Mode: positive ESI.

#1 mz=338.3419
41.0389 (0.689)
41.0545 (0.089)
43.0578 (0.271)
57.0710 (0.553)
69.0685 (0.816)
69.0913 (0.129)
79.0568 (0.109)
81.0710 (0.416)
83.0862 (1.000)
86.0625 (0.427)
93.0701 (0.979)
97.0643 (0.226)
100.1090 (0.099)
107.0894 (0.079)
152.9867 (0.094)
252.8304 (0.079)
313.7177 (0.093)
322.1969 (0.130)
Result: Ion formula probably C22H44NO+. It comes off at 206 s.
Assigned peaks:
- 41.0389: C3H5+
- 83.0862: C6H11+
- 93.0701: C7H9+
- 97.0643: C6H9O+

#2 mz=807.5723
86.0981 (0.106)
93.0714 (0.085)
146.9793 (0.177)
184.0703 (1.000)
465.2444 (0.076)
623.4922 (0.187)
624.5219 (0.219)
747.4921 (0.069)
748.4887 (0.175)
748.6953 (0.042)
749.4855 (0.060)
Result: Ion formula probably C44H82NNaO8P+. Class: Glycerophospholipids. What was isolated is the M+1 isotope of that ion. It comes off at 306 s.

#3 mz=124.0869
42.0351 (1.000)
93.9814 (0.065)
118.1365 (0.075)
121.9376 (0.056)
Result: C6H10N3+; most likely C6H9N3 as [M+H]+. No structure assigned. It comes off at 211 s.

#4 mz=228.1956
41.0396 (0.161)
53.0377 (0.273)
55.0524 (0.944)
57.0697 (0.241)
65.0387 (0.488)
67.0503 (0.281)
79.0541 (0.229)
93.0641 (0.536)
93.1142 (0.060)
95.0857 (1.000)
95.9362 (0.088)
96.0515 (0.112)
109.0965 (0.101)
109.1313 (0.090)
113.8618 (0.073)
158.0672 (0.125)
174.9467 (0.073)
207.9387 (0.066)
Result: Composition C13H26NO2+; not identified further. It comes off at 169 s.

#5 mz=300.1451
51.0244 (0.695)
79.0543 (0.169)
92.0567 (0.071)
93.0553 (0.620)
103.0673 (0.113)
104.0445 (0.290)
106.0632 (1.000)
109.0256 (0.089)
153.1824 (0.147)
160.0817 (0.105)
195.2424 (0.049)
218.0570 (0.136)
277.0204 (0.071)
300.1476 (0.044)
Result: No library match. No formula scored well. Low-mass fragments fit 93.0553 C3H9O3+, 79.0543 C6H7+. It comes off at 174 s.

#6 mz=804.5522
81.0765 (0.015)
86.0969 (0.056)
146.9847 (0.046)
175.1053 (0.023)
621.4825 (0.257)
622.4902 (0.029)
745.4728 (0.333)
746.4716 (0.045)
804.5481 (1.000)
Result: Ion formula probably C46H79NO8P+. This scan alone may not settle the call. It comes off at 292 s.
Assigned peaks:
- 86.0969: C5H12N+
- 146.9847: C4H4O4P+
- 621.4825: C34H70O7P+
- 746.4716: C42H69NO8P+ (C4H10 lost)
- 804.5481: C46H79NO8P+ precursor

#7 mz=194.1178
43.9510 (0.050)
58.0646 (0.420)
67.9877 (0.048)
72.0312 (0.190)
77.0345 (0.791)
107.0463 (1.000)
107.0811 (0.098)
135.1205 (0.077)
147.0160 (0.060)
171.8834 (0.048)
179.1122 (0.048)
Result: C11H16NO2+; most likely C11H15NO2 as [M+H]+. No structure assigned. Much of the strong signal is not assigned to this ion. It comes off at 192 s.

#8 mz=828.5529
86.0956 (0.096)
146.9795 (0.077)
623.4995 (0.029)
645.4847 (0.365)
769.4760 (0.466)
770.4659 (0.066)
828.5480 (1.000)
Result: C46H80NNaO8P+; most likely C46H80NO8P as [M+Na]+. No structure assigned. Class: Glycerophospholipids. It comes off at 282 s.
Assigned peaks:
- 86.0956: C5H12N+
- 769.4760: C43H71NaO8P+ (C3H9N lost)
- 828.5480: C46H80NNaO8P+ precursor

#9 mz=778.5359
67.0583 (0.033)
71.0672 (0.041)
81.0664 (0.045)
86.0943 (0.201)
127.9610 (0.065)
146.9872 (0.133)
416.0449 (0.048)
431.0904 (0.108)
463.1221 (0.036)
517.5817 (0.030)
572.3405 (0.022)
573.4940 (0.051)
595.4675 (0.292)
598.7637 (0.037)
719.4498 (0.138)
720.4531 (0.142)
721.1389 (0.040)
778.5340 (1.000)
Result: Likely the lipid PC 34:3 (C42H78NO8P, [M+Na]+). It comes off at 280 s.

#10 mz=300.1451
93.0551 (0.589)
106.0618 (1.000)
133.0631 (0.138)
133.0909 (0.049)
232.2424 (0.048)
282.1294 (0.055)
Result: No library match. Ranked ion formulas (unconfirmed): C14H22NO6+ (score 0.29, explains 48%). Low-mass fragments fit 93.0551 C3H9O3+. It comes off at 226 s.

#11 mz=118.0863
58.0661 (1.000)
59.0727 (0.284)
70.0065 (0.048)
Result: Composition C5H12NO2+; not identified further. It comes off at 303 s.

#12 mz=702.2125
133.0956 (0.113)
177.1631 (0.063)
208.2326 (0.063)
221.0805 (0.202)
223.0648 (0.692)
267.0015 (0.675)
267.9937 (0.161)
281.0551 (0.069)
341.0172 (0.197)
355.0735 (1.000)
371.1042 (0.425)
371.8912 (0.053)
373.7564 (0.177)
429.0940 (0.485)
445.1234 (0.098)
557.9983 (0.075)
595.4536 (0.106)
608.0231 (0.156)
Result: Reads as siloxane background ion. This scan alone may not settle the call. It comes off at 214 s.

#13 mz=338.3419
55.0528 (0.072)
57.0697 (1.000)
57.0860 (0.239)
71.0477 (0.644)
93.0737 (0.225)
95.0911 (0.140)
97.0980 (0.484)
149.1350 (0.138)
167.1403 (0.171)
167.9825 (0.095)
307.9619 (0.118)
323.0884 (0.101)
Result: Composition C22H44NO+; not identified further. It comes off at 231 s.

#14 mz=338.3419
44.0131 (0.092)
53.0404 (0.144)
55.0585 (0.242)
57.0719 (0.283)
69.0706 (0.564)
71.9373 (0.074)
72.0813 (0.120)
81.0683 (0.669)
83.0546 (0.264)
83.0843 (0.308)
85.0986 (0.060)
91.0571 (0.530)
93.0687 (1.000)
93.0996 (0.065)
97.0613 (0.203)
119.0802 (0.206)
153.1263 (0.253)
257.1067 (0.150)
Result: Ion formula probably C22H44NO+. This scan alone may not settle the call. Much of the strong signal is not assigned to this ion. It comes off at 215 s.

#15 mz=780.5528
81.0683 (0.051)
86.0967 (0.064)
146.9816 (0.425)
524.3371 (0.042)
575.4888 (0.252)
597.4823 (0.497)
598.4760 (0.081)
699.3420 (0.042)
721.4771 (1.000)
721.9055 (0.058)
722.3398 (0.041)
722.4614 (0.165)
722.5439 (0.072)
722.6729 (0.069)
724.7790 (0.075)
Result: Likely the lipid PC 34:2 (C42H80NO8P, [M+Na]+). It comes off at 304 s.
Assigned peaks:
- 86.0967: C5H12N+
- 146.9816: C2H5NaO4P+
- 721.4771: C39H71NaO8P+ (C3H9N lost)

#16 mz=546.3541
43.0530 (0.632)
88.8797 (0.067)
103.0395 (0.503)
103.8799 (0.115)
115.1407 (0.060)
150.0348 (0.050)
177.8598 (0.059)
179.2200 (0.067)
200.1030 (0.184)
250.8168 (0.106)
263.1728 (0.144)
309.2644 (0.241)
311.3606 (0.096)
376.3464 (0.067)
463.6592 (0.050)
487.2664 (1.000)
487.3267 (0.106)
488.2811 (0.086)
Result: Composition C26H54NNaO7P+; not identified further. This scan alone may not settle the call. It comes off at 137 s.

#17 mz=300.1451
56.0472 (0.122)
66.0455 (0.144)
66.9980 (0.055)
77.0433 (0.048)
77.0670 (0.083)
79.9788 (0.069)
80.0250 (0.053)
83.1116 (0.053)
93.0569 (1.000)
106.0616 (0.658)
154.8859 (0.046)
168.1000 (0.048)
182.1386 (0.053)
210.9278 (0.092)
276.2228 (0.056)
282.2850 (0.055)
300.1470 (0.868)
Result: Ion formula probably C15H18N5O2+. It comes off at 140 s.
Assigned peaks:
- 80.0250: C3H2N3+
- 93.0569: C6H7N+•
- 300.1470: C15H18N5O2+ precursor
Candidates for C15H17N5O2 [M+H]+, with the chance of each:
- 8-[(4-aminophenyl)methyl]-1,3,7-trimethylpurine-2,6-dione, Cn1c(=O)c2c(nc(Cc3ccc(N)cc3)n2C)n(C)c1=O 44%
- none of these 56%

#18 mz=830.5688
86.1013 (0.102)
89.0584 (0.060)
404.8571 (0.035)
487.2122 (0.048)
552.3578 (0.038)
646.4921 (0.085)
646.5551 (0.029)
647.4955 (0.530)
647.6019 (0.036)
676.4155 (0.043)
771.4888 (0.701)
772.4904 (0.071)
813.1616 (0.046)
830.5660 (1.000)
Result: Likely the lipid PC 38:5 (C46H82NO8P, [M+Na]+). It comes off at 306 s.
Assigned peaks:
- 552.3578: C32H52NNaO3P+
- 771.4888: C43H73NaO8P+ (C3H9N lost)
- 830.5660: C46H82NNaO8P+ precursor

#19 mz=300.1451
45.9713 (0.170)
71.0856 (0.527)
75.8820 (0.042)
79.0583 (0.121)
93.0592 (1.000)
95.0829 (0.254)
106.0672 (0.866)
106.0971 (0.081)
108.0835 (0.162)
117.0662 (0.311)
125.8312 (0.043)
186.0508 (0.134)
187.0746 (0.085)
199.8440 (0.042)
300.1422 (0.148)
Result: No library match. No formula scored well. Low-mass fragments fit 106.0971 C3H12N3O+, 71.0856 C5H11+. It comes off at 166 s.

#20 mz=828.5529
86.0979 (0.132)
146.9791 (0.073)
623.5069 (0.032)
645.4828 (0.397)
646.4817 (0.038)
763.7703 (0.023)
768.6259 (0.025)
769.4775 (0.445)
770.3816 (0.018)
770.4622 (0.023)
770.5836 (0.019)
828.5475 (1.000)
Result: C46H80NNaO8P+; most likely C46H80NO8P as [M+Na]+. No structure assigned. Class: Glycerophospholipids. It comes off at 270 s.
Assigned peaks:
- 769.4775: C43H71NaO8P+ (C3H9N lost)
- 828.5475: C46H80NNaO8P+ precursor

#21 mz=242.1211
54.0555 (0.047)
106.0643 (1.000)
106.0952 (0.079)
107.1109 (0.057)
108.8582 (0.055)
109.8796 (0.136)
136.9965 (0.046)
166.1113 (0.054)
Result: C12H20NO2S+; most likely C12H19NO2S as [M+H]+. No structure assigned. It comes off at 225 s.
Assigned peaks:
- 106.0643: C7H8N+
Candidates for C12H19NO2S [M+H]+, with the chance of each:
- CCCCCC(=O)OCCc1scnc1C 11%
- none of these 89%

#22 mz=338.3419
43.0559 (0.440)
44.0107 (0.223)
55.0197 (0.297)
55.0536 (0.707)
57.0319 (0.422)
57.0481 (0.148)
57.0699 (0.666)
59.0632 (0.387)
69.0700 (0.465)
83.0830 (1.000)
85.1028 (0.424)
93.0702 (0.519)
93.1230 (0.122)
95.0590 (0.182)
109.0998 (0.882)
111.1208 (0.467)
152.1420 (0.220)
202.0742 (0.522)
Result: Ion formula probably C22H44NO+. Much of the strong signal is not assigned to this ion. It comes off at 223 s.

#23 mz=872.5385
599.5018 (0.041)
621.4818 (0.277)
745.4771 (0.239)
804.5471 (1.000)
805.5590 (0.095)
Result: Ion formula probably C47H80NNaO10P+. This ion alone may not settle the call. It comes off at 292 s.

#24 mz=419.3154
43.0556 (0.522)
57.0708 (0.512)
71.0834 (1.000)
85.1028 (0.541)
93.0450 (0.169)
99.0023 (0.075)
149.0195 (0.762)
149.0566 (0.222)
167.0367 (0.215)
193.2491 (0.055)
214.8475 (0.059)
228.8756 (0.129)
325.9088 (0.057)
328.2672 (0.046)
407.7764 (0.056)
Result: Composition C26H43O4+; not identified further. This scan alone may not settle the call. Much of the strong signal is not assigned to this ion. It comes off at 217 s.

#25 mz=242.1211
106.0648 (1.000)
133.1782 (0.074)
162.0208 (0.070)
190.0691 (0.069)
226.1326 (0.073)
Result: C12H20NO2S+; most likely C12H19NO2S as [M+H]+. No structure assigned. Class: Benzene and substituted derivatives. It comes off at 245 s.
Assigned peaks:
- 106.0648: C7H8N+
- 190.0691: C11H12NS+ (CH8O2 lost)

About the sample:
Species: Mus musculus
Preparation in this study: Plasma lipidomics by CSH column LC-QTOF (Agilent 6530B), positive mode, MS/MS of pooled samples.
Sample metadata: material: plasma; method: CSH lipidomics, positive mode, MS/MS, Agilent 6530B QTOF; strain: NOD; health: non-diabetic
Data set: Metabolomics Workbench ST000075 - GNPS - Combined Metabolomics and Lipidomics of Type 1 Diabetes (QTOF)
Tags: Metabolomics Workbench, ST000075, biomarker study
